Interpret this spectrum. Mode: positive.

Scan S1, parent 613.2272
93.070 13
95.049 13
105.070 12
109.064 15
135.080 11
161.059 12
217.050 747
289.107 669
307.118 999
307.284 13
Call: Possibly a dimer of the ion at 307.118. Ranked ion formulas (unconfirmed): C32H37O12+ 0.79. Top candidate: [M+H]+ of C32H36O12. It comes off at 6.6 min.

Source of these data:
Source given for the study: Ocean Environmental Samples
Mass spectrometer: Q Exactive
This injection: method: Q Exactive LC-MS
Data set: 220420 PlumesBlooms EnvMetabOrbi
Tags: Ocean
